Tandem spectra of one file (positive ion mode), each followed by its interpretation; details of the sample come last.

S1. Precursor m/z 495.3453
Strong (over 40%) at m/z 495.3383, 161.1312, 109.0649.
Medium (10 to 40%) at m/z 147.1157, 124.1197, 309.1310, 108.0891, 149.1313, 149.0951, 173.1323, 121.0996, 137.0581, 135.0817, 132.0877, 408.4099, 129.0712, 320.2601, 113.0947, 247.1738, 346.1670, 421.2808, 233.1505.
Fragments with one fitting formula: 173.1323 C13H17+. No formula scored well. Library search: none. RT 916 s.

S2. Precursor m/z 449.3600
Strong (over 40%) at m/z 121.1007 [C9H13+], 107.0854 [C8H11+], 105.0695 [C8H9+], 123.1149 [C9H15+].
Medium (10 to 40%) at m/z 177.0894 [C11H13O2+], 123.0434 [C7H7O2+], 125.0340, 137.0578 [C8H9O2+], 149.1323 [C11H17+], 132.0868, 255.2092, 169.0985, 199.1091, 169.1209 [C10H17O2+], 158.1114, 159.0823, 125.0960 [C8H13O+], 141.0532 [C7H9O3+], 177.0527 [C10H9O3+], 183.0646 [C9H11O4+], 155.0099, 156.0921.
Tentative composition C28H49O4+. Another ion of the same compound would help confirm this. RT 918 s.

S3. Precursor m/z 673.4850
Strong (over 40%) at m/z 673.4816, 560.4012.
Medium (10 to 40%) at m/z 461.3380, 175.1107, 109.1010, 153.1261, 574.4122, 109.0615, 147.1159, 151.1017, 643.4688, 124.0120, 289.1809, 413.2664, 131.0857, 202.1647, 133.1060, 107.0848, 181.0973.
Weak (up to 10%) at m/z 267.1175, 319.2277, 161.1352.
Losses from the precursor: CH2O to 643.4688. Fragments with one fitting formula: 131.0857 C10H11+, 109.1010 C8H13+. No formula scored well. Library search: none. RT 920 s.

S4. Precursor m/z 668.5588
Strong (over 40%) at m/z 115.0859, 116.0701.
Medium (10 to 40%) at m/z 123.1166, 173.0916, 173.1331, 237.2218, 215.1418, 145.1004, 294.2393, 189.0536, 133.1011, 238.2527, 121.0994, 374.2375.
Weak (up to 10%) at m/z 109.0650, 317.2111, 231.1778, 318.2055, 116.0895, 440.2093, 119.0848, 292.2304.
Fragments with one fitting formula: 133.1011 C10H13+, 123.1166 C9H15+, 116.0701 C5H10NO2+, 115.0859 C5H11N2O+. No formula scored well. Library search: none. RT 921 s.

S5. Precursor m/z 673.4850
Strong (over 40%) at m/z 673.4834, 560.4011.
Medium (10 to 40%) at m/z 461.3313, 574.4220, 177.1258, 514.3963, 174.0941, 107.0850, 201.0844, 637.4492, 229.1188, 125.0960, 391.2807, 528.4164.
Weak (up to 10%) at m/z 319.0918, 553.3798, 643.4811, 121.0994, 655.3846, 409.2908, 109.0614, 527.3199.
Fragments with one fitting formula: 107.0850 C8H11+. No formula scored well. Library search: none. RT 921 s.

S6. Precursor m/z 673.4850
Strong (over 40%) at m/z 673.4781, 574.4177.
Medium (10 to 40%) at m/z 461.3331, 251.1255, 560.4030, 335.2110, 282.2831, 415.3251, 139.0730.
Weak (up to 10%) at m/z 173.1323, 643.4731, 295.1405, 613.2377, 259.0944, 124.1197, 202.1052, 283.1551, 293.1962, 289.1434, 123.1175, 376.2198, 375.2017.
Losses from the precursor: CH2O to 643.4731. Fragments with one fitting formula: 173.1323 C13H17+, 123.1175 C9H15+. No formula scored well. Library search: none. RT 923 s.

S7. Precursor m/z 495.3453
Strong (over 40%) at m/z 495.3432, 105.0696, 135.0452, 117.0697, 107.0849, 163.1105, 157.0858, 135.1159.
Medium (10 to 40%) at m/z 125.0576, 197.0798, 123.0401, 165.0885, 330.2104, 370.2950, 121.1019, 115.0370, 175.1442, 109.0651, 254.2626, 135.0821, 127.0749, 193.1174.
Fragments with one fitting formula: 121.1019 C9H13+, 117.0697 C9H9+, 107.0849 C8H11+, 105.0696 C8H9+. No formula scored well. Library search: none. RT 925 s.

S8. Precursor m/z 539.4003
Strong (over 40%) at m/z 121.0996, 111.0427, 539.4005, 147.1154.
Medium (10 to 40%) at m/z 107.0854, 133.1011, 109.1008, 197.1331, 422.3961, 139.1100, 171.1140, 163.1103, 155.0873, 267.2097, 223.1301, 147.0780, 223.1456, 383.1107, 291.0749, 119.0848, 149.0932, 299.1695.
Fragments with one fitting formula: 133.1011 C10H13+, 109.1008 C8H13+, 107.0854 C8H11+. No formula scored well. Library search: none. RT 925 s.

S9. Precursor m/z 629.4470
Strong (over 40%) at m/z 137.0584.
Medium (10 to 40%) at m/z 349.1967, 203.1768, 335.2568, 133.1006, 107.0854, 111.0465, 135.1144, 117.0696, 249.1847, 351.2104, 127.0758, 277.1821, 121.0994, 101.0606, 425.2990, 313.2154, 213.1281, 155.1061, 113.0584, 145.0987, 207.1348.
Fragments with one fitting formula: 133.1006 C10H13+, 127.0758 C7H11O2+, 117.0696 C9H9+, 107.0854 C8H11+, 101.0606 C5H9O2+. No formula scored well. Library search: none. RT 927 s.

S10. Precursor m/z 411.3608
Strong (over 40%) at m/z 109.1006 [C8H13+], 147.1162 [C11H15+], 135.1165 [C10H15+], 145.1011 [C11H13+], 169.0985, 121.1000 [C9H13+], 131.0860 [C10H11+], 245.1160, 175.1517.
Medium (10 to 40%) at m/z 159.1172 [C12H15+], 191.1066, 119.0858 [C9H11+], 161.1339, 149.1311 [C11H17+], 155.0854 [C12H11+], 137.0946 [C9H13O+], 211.1496, 135.0820, 151.0370, 167.1070, 133.1012 [C10H13+], 105.0717.
Tentative composition C29H47O+. RT 928 s.
Ranked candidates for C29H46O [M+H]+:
- 0.13 Stigmasta-7,22E,25-trien-3beta-ol, C=C(C)C(C=CC(C)C1CCC2C3=CCC4CC(O)CCC4(C)C3CCC21C)CC
- 0.07 22-Dehydroclerosterol, C=C(C)C(C=CC(C)C1CCC2C3CC=C4CC(O)CCC4(C)C3CCC12C)CC
- 0.80 not listed

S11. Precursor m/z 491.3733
Strong (over 40%) at m/z 119.0842 [C9H11+], 109.1004 [C8H13+], 159.1139.
Medium (10 to 40%) at m/z 135.1147, 161.1296, 107.0848 [C8H11+], 129.0672, 127.0369, 251.1803 [C19H23+], 105.0705 [C8H9+], 149.0974, 279.2115, 143.0688 [C7H11O3+], 201.0550 [C12H9O3+], 272.1471, 191.1397, 195.0997 [C11H15O3+], 171.1163 [C13H15+], 120.0895, 191.0694 [C11H11O3+], 131.0820, 127.0756 [C7H11O2+].
Tentative composition C30H51O5+. RT 931 s.

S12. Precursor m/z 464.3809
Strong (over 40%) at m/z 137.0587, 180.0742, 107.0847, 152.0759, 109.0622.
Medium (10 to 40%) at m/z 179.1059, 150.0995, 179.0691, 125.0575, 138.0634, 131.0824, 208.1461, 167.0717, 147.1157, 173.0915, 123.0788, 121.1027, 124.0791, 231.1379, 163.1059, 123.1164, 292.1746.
Tentative composition C29H51O4+. What was isolated is the M+1 isotope of that ion. RT 931 s.

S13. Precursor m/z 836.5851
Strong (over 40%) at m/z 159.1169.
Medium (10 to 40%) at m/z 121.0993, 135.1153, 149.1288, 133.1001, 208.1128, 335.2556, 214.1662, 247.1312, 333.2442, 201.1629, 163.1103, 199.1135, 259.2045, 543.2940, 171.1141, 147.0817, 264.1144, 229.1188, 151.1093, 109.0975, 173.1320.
Fragments with one fitting formula: 173.1320 C13H17+, 159.1169 C12H15+. No formula scored well. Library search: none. RT 932 s.

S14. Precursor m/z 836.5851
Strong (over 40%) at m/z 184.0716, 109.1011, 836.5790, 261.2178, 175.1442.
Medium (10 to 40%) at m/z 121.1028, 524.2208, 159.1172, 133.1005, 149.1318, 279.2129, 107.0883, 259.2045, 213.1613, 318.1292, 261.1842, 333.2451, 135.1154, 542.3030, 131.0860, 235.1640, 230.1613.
Fragments with one fitting formula: 159.1172 C12H15+, 149.1318 C11H17+, 133.1005 C10H13+, 131.0860 C10H11+, 109.1011 C8H13+. No formula scored well. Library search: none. RT 934 s.

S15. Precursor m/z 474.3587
Strong (over 40%) at m/z 179.1061 [C11H15O2+], 107.0855 [C8H11+], 109.1011 [C8H13+], 121.1002 [C9H13+], 123.1163 [C9H15+], 137.0959 [C9H13O+].
Medium (10 to 40%) at m/z 119.0842 [C9H11+], 133.1004 [C10H13+], 105.0695 [C8H9+], 125.0955 [C8H13O+], 135.1151 [C10H15+], 151.1097, 109.0640 [C7H9O+], 173.1326 [C13H17+], 145.1017 [C11H13+], 236.1476, 197.1171 [C11H17O3+], 189.1674, 123.0786 [C8H11O+], 161.1313 [C12H17+].
Weak (up to 10%) at m/z 199.1429, 201.1626 [C15H21+].
Tentative composition C29H48NO4+. RT 937 s.

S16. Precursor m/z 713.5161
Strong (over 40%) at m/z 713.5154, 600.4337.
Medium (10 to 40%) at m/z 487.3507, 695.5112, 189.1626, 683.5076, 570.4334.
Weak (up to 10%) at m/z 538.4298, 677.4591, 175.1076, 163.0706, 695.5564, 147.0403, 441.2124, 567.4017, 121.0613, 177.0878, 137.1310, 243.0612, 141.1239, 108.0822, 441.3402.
Losses from the precursor: CH2O to 683.5076. No formula scored well. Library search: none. RT 941 s.

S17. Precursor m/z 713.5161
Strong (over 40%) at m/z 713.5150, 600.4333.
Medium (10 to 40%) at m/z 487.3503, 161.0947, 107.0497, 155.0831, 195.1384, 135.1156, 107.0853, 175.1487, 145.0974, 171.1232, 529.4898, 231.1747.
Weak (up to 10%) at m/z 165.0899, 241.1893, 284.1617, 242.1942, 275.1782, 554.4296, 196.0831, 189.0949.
Fragments with one fitting formula: 107.0853 C8H11+, 107.0497 C7H7O+. No formula scored well. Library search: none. RT 944 s.

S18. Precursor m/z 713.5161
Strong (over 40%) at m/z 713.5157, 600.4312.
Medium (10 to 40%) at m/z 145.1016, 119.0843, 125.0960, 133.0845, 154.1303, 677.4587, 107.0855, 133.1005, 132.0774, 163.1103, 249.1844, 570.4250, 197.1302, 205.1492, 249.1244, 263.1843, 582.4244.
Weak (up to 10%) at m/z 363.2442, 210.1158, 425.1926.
Fragments with one fitting formula: 145.1016 C11H13+, 133.1005 C10H13+, 107.0855 C8H11+. No formula scored well. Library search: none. RT 945 s.

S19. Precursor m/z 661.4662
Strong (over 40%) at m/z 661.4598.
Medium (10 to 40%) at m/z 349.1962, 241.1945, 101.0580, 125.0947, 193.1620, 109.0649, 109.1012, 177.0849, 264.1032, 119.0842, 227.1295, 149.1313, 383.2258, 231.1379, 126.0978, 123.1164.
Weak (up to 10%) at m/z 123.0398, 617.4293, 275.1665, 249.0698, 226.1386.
Fragments with one fitting formula: 123.1164 C9H15+, 109.1012 C8H13+. No formula scored well. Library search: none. RT 946 s.

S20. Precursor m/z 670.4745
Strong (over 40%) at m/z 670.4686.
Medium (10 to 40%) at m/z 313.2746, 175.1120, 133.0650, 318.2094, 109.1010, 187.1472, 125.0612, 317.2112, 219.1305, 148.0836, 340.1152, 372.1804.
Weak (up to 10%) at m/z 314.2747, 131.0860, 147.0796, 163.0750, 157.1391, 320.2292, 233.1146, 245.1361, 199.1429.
Fragments with one fitting formula: 131.0860 C10H11+, 109.1010 C8H13+. No formula scored well. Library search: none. RT 947 s.

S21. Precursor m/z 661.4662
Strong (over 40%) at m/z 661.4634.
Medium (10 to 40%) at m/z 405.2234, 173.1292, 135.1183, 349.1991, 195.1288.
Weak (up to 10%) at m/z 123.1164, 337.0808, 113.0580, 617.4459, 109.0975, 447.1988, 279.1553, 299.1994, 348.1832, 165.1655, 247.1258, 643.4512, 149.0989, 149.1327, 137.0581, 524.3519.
Losses from the precursor: H2O to 643.4512. Fragments with one fitting formula: 149.1327 C11H17+, 123.1164 C9H15+. No formula scored well. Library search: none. RT 948 s.

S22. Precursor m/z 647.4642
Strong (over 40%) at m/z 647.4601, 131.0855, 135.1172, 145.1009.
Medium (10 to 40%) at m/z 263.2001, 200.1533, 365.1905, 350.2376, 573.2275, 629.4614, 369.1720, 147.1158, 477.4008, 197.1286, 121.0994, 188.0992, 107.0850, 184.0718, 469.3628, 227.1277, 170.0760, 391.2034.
Fragments with one fitting formula: 145.1009 C11H13+, 135.1172 C10H15+, 131.0855 C10H11+, 107.0850 C8H11+. No formula scored well. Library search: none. RT 949 s.

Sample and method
Source: Oldenlandia diffusa
Acquired on: 6545 Q-TOF LC/MS
Study design: Herbal medicine extract of Oldenlandia diffusa (BHSSC) was prepared with 50% ethanol and profiled by LC-Q-TOF in positive ion mode. Five replicate data-dependent acquisition runs are provided with no comparison groups.
Preparation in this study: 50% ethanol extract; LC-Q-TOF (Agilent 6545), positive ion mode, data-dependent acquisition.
Material: herbal medicine (traditional Chinese medicine) extract
Extract: 50% ethanol
Dataset: TCM BHSSC 50% EtOH extract Positive ion data
Accession: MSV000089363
